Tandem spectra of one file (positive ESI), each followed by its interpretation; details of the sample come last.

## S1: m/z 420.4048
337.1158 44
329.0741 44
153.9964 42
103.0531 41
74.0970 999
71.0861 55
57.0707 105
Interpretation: By mass alone: 74.0970 C4H12N+, 71.0861 C5H11+. No formula scored well. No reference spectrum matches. RT = 11.1 min

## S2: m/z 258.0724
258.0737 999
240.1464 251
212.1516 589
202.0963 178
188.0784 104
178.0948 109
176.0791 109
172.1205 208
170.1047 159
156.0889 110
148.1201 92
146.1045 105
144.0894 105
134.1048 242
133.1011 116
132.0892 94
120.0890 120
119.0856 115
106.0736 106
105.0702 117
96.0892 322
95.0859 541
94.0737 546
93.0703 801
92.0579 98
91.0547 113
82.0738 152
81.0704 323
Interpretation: By mass alone: 133.1011 C10H13+, 119.0856 C9H11+, 105.0702 C8H9+, 95.0859 C7H11+, 93.0703 C7H9+, 91.0547 C7H7+, 81.0704 C6H9+. No formula scored well. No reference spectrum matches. RT = 5.7 min

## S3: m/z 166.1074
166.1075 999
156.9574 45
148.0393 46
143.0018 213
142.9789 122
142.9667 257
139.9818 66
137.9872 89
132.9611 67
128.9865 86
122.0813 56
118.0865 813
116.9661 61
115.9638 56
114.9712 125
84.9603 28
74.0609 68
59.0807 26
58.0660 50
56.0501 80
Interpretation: The ion is C6H16NO4+. RT = 3.9 min

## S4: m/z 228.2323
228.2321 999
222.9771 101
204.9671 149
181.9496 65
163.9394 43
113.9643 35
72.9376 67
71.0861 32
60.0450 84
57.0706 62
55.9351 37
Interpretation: Ion formula probably C14H30NO+. RT = 6.4 min

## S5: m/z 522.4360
283.1751 127 C12H27O7+
199.2124 66
177.1114 73
174.1959 73
141.8675 57
133.0859 174
89.0603 320
74.0971 999 C4H12N+
57.0704 65 C4H9+
Interpretation: Ion formula probably C28H60NO7+. This ion alone may not settle the call. RT = 10.9 min

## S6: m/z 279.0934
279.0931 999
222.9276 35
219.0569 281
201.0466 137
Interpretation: C18H15OP, seen as [M+H]+; assigned to Triphenylphosphine oxide, O=P(c1ccccc1)(c1ccccc1)c1ccccc1. RT = 11.2 min

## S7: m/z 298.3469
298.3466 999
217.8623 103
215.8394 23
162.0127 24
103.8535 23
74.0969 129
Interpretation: The ion is C20H44N+. RT = 11.8 min

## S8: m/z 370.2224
257.0354 67
221.0727 128
144.0806 73 C10H10N+
74.0971 999 C4H12N+
57.0705 67 C4H9+
Interpretation: Ion formula probably C19H32NO6+. RT = 3.8 min

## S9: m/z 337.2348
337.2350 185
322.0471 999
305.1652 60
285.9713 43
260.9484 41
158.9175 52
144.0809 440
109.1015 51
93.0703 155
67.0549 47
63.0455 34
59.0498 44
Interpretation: By mass alone: 144.0809 C10H10N+, 109.1015 C8H13+, 93.0703 C7H9+. No formula scored well. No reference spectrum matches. RT = 9.8 min

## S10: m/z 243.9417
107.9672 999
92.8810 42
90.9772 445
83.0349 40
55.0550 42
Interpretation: Reads as inorganic or metal-containing ion. RT = 12.5 min

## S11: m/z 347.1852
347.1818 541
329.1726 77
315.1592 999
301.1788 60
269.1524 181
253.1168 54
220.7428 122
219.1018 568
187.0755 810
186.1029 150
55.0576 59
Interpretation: Precursor loses CH4O to 315.1592. Candidate ion formulas, none certain: C20H27O5+ (55% of fragment height). If right, neutral C20H26O5, [M+H]+. If C20H27O5+: main product ions: 315.1592 C19H23O4+, 219.1018 C13H15O3+, 187.0755 C12H11O2+. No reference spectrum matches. RT = 8.0 min

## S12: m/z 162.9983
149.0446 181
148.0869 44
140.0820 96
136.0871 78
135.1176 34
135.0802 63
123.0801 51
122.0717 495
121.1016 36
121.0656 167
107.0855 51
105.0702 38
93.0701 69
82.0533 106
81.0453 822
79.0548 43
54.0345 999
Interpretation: Reads as inorganic or metal-containing ion. This scan alone may not settle the call. RT = 14.7 min

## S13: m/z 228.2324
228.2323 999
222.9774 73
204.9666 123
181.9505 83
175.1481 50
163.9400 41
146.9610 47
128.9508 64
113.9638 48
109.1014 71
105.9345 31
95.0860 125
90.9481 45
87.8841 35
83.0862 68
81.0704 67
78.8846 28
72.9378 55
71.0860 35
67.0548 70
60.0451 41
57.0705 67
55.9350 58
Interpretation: Ion formula probably C14H30NO+. The call may need more than this one scan. RT = 8.5 min

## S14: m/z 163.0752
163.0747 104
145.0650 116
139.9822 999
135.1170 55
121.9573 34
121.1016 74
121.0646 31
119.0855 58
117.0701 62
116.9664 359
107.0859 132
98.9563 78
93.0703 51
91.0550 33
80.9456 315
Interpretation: The ion is C10H11O2+. May be an in-source fragment. Much of the strong signal is not assigned to this ion. RT = 9.3 min

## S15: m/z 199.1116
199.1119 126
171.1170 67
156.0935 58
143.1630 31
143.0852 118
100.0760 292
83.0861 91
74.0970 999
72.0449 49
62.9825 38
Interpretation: Ion formula probably C14H15O+. The call may need more than this one scan. Much of the strong signal is not assigned to this ion. RT = 10.7 min

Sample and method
Acquired on: Q Exactive HF
Preparation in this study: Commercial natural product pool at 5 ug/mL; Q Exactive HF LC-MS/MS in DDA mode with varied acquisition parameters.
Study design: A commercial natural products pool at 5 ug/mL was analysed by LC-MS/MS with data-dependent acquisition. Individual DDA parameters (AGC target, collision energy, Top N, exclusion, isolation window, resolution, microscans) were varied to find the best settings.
Run details: dose: 5 ug/mL; method: DDA, Top 15; material: commercial natural products pool
Dataset: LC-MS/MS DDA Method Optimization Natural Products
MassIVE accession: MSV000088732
